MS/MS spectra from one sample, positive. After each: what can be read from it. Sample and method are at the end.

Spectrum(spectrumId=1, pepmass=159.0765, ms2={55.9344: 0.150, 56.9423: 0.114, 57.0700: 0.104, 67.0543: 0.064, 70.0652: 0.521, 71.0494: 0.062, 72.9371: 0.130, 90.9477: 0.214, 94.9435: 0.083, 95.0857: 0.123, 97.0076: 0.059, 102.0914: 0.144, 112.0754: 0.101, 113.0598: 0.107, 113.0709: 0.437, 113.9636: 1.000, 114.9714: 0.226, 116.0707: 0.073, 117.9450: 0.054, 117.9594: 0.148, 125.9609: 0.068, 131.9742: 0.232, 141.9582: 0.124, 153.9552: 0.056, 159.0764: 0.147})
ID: Composition C6H11N2O3+; not identified further. Much of the strong signal is not assigned to this ion. The spectrum may be mixed. Retention 104 s. Energy setting: 25.

Spectrum(spectrumId=2, pepmass=130.0499, charge="1+", ms2={68.0495: (0.105, "C4H6N+ (loss of CH2O3)"), 86.0601: (0.306, "C4H8NO+ (loss of CO2)"), 86.0965: 0.092, 87.0553: 0.051, 90.0549: 1.000, 114.0661: 0.041})
ID: Best ion formula, uncertain: C5H8NO3+. This spectrum alone may not be enough to confirm it. Retention 110 s. Energy setting: 25.
Candidates, with the chance of each: Pyroglutamic acid, O=C1CCC(C(=O)O)N1 as [M+H]+, p=24% | glutamic acid, NC(CCC(=O)O)C(=O)O as [M+H-H2O]+, p=3% | none of these, p=73%

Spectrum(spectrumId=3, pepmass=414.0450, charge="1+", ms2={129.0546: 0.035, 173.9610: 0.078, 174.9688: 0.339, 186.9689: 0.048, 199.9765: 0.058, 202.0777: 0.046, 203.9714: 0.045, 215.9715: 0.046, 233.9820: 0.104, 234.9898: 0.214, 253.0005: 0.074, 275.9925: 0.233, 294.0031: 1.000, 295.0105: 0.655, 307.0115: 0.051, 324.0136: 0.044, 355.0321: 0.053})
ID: Likely inorganic or metal-containing ion. Retention 112 s. Energy setting: 25.

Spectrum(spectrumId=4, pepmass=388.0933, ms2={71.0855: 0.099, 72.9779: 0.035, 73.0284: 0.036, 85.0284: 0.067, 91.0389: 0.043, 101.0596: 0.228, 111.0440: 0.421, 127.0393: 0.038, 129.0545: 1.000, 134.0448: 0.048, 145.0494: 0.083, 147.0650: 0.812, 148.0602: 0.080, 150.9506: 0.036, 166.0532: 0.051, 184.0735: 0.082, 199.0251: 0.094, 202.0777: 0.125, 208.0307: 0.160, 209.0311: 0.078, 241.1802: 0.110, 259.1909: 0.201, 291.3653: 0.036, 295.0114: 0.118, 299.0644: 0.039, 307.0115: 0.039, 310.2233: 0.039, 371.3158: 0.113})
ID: Likely multiply charged ion. This ion alone may not settle the call. The spectrum may be mixed. Retention 112 s. Energy setting: 25.

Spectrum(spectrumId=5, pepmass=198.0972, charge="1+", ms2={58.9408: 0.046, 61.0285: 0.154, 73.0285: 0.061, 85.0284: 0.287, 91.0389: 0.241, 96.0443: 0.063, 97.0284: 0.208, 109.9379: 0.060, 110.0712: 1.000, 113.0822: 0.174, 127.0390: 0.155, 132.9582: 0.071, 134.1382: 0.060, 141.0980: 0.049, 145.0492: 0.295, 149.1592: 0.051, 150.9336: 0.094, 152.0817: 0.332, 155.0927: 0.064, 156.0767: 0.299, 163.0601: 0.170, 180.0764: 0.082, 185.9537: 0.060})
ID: Composition C6H16NO6+; not identified further. This ion alone may not settle the call. Retention 113 s. Energy setting: 25.

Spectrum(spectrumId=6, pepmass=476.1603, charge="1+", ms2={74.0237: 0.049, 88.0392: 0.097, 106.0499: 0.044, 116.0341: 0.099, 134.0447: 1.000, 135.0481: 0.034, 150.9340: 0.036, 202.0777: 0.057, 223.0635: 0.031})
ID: Formula candidates: C29H22N3O4+ 0.60. Top candidate: [M+H]+ of C29H21N3O4. Under C29H22N3O4+: fragment formulas: 134.0447 C4H8NO4+, 116.0341 C4H6NO3+, 106.0499 C3H8NO3+, 88.0392 C3H6NO2+, 74.0237 C2H4NO2+. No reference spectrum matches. Retention 114 s. Energy setting: 25.

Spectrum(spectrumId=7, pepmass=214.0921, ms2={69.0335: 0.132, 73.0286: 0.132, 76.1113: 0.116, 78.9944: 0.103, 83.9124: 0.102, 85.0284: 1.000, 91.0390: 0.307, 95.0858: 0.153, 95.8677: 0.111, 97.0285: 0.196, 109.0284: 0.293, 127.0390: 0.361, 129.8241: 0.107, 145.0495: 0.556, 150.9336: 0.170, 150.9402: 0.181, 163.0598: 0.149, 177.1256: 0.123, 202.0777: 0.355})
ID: Ion C6H16NO7+, likely [M+NH4]+ of C6H12O7; structure open. Retention 115 s. Energy setting: 25.

Spectrum(spectrumId=8, pepmass=355.1344, charge="1+", ms2={91.0575: 0.089, 126.0549: (0.203, "C6H8NO2+"), 135.1275: 0.032, 138.0548: (0.476, "C7H8NO2+"), 139.0583: 0.035, 144.0654: (0.190, "C6H10NO3+"), 168.0655: (0.232, "C8H10NO3+"), 174.9685: 0.039, 186.0759: (0.454, "C8H12NO4+"), 202.0777: 0.107, 204.0867: (1.000, "C8H14NO5+"), 205.0903: 0.041, 208.9913: 0.030, 222.0973: (0.266, "C8H16NO6+"), 285.0102: 0.065, 332.8197: 0.033, 337.7626: 0.031})
ID: Best ion formula, uncertain: C12H23N2O10+. Retention 117 s. Energy setting: 25.
Candidates for C12H19NO10 [M+NH4]+, with the chance of each: malyl N-acetyl-glucosaminide, CC(=O)NC1C(OC(CC(=O)O)C(=O)O)OC(CO)C(O)C1O, p=35% | CC(=O)NC1C(OC(=O)C(O)CC(=O)O)OC(CO)C(O)C1O, p=9% | none of these, p=56%

Spectrum(spectrumId=9, pepmass=168.0655, charge="1+", ms2={57.0336: (0.073, "C3H5O+"), 59.0494: (0.041, "C3H7O+"), 67.0543: (0.046, "C5H7+"), 69.0338: (0.041, "C4H5O+ (loss of C4H5NO2)"), 73.0285: (0.115, "C3H5O2+ (loss of C5H5NO)"), 74.0237: (0.111, "C2H4NO2+ (loss of C6H6O)"), 81.0337: (0.046, "C5H5O+ (loss of C3H5NO2)"), 83.0493: (0.057, "C5H7O+ (loss of C3H3NO2)"), 87.9322: 0.039, 91.0576: 0.086, 93.0369: 0.049, 94.0651: (0.111, "C6H8N+ (loss of C2H2O3)"), 95.0492: (0.053, "C6H7O+ (loss of C2H3NO2)"), 96.0444: (0.527, "C5H6NO+ (loss of C3H4O2)"), 98.0600: (0.192, "C5H8NO+ (loss of C3H2O2)"), 107.0859: 0.050, 109.0288: (0.068, "C6H5O2+ (loss of C2H5NO)"), 109.0648: (0.044, "C7H9O+ (loss of CHNO2)"), 122.0600: (0.121, "C7H8NO+ (loss of CH2O2)"), 125.0460: 0.071, 126.0549: (0.219, "C6H8NO2+ (loss of C2H2O)"), 128.0293: 0.041, 131.0702: 0.052, 138.0549: (0.817, "C7H8NO2+ (loss of CH2O)"), 149.0447: 0.163, 150.0548: (1.000, "C8H8NO2+ (loss of H2O)"), 151.0247: 0.099, 168.0659: (0.130, "C8H10NO3+ precursor")})
ID: Composition C8H10NO3+; not identified further. This scan alone may not settle the call. Retention 120 s. Energy setting: 25.

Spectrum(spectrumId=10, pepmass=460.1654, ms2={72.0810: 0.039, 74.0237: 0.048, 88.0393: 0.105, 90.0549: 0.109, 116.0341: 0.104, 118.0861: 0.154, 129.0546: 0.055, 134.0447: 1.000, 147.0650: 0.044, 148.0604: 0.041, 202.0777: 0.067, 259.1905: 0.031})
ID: Fragments with one fitting formula: 129.0546 C6H9O3+, 118.0861 C5H12NO2+, 116.0341 C4H6NO3+, 90.0549 C3H8NO2+, 88.0393 C3H6NO2+. No confident formula. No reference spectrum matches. Retention 123 s. Energy setting: 25.

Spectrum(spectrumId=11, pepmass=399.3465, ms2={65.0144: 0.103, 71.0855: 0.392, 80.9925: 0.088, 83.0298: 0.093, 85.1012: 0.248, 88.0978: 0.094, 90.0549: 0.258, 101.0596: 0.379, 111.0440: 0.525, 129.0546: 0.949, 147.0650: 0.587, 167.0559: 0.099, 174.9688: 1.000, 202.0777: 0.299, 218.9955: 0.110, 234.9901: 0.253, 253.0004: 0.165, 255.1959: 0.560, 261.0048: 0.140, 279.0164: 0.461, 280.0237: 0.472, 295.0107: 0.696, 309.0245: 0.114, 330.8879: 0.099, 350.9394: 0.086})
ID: Composition C24H47O4+; not identified further. Retention 123 s. Energy setting: 25.

Spectrum(spectrumId=12, pepmass=384.1497, ms2={111.0441: (0.072, "C6H7O2+"), 126.0548: (0.519, "C6H8NO2+"), 138.0549: (0.467, "C7H8NO2+"), 144.0655: (0.095, "C6H10NO3+"), 168.0655: (0.211, "C8H10NO3+"), 174.9687: 0.562, 175.9715: 0.054, 176.9691: 0.088, 186.0760: (0.281, "C8H12NO4+"), 188.9842: 0.078, 190.9849: 0.072, 200.9852: 0.054, 201.9928: 0.045, 202.0777: 0.080, 202.9851: 0.050, 204.0867: (1.000, "C8H14NO5+"), 212.9843: 0.080, 218.9947: 0.076, 220.9958: 0.072, 222.0972: (0.179, "C8H16NO6+"), 239.0211: 0.085, 261.0051: 0.138, 279.0159: 0.333, 280.0232: 0.227, 281.0166: 0.187, 281.0318: 0.169, 294.0395: 0.215, 366.1404: (0.072, "C14H24NO10+ (loss of H2O)")})
ID: Likely Gal.beta.1-4GlcNAc, CC(=O)NC1C(O)OC(CO)C(OC2OC(CO)C(O)C(O)C2O)C1O or a close isomer (C14H25NO11, [M+H]+). Likely class: Organooxygen compounds. Retention 124 s. Energy setting: 25.
Candidates for C14H25NO11 [M+H]+, with the chance of each: Gal.beta.1-4GlcNAc, CC(=O)NC1C(O)OC(CO)C(OC2OC(CO)C(O)C(O)C2O)C1O, p=28% | beta-GalNAc-(1->4)-Gal, CC(=O)NC1C(OC2C(CO)OC(O)C(O)C2O)OC(CO)C(O)C1O, p=10% | beta-Galf-(1->4)-GlcpNAc, CC(=O)NC1C(O)OC(CO)C(OC2OC(C(O)CO)C(O)C2O)C1O, p=9% | beta-Galp-(1->6)-GlcNAcp, CC(=O)NC1C(O)OC(COC2OC(CO)C(O)C(O)C2O)C(O)C1O, p=8% | GlcNAcbeta1-3Galbeta, CC(=O)NC1C(OC2C(O)C(O)OC(CO)C2O)OC(CO)C(O)C1O, p=8% | none of these, p=37%

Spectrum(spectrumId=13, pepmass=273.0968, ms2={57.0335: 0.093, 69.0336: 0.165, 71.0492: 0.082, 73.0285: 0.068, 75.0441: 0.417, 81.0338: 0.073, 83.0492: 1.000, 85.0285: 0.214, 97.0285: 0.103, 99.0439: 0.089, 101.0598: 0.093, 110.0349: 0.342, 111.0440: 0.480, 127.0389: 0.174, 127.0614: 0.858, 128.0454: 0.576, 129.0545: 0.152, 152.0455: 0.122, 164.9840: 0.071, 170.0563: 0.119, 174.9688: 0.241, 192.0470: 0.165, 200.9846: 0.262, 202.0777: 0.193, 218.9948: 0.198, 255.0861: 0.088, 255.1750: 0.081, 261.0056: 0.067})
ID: Best ion formula, uncertain: C12H17O7+. Retention 124 s. Energy setting: 25.

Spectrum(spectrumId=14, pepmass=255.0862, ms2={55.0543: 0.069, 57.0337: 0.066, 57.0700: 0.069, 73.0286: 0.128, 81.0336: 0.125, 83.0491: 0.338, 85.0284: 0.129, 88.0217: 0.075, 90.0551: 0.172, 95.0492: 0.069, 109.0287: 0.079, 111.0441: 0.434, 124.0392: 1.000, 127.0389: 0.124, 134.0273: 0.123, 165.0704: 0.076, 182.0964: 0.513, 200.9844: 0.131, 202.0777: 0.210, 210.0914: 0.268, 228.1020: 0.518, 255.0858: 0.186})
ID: Best ion formula, uncertain: C12H15O6+. This ion alone may not settle the call. Much of the strong signal is not assigned to this ion. Retention 124 s. Energy setting: 25.

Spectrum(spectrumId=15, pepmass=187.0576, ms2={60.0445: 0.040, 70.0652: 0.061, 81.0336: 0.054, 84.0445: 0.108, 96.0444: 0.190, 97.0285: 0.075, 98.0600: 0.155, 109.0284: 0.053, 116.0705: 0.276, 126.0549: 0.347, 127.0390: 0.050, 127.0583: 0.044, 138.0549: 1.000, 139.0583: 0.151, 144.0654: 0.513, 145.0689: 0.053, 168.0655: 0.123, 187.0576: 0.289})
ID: Best ion formula, uncertain: C6H12NaO5+. This spectrum alone may not be enough to confirm it. Much of the strong signal is not assigned to this ion. Retention 125 s. Energy setting: 25.

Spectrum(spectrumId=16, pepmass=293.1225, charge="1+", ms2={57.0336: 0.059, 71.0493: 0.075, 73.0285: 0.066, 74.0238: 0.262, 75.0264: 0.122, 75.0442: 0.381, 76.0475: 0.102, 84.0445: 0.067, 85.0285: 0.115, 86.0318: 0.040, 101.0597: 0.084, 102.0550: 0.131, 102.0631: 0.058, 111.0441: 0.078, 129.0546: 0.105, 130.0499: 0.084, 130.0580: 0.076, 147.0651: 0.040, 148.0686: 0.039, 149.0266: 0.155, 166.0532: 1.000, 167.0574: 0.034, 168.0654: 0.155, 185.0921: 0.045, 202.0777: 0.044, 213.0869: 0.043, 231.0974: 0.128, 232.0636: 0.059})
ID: Best ion formula, uncertain: C12H21O8+. This ion alone may not settle the call. Much of the strong signal is not assigned to this ion. Retention 125 s. Energy setting: 25.

Spectrum(spectrumId=17, pepmass=239.0912, charge="1+", ms2={55.0543: (0.122, "C4H7+"), 83.0491: (1.000, "C5H7O+"), 89.0597: (0.056, "C4H9O2+"), 95.0491: (0.060, "C6H7O+"), 111.0440: (0.359, "C6H7O2+"), 129.0545: (0.044, "C6H9O3+"), 150.0549: 0.277, 202.0777: 0.036, 239.0918: (0.031, "C12H15O5+ precursor")})
ID: Best ion formula, uncertain: C12H15O5+. This spectrum alone may not be enough to confirm it. Retention 126 s. Energy setting: 25.

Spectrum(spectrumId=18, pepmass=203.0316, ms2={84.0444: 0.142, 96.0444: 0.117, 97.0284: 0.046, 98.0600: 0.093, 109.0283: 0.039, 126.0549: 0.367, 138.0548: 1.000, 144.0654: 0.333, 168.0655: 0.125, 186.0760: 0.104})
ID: Fragments with one fitting formula: 126.0549 C6H8NO2+, 98.0600 C5H8NO+, 96.0444 C5H6NO+, 84.0444 C4H6NO+. No confident formula. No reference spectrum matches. Retention 127 s. Energy setting: 25.

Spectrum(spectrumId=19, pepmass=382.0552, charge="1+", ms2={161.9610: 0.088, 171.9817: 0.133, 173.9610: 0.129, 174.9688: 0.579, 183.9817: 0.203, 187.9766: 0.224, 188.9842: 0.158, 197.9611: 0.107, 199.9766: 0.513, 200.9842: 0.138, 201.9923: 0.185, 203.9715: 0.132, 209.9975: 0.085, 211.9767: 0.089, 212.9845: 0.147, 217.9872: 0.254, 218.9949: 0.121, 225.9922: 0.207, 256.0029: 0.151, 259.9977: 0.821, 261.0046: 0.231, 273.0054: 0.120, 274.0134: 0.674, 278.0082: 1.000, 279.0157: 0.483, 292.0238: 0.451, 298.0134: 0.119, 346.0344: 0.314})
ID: Neutral losses: 2 H2O to 346.0344, C6H12O6 to 201.9923. Formula candidates: C11H16N3O10S+ 0.27. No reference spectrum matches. Retention 127 s. Energy setting: 25.

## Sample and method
Source: Homo sapiens
Mass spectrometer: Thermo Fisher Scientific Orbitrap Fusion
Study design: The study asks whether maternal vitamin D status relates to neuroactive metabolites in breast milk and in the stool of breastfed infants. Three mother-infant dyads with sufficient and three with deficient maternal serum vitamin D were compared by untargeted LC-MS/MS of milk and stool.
Clinical group: maternal vitamin D sufficient (25-D >45 ng/mL)
Extract: methanol
Material: infant stool
Sample: vitamin d status: High; chromatography: Reversed phase; Phenomenex Luna C18 (100 mm x 1 mm, 3-micron, 100 angstrom Pore)
Study: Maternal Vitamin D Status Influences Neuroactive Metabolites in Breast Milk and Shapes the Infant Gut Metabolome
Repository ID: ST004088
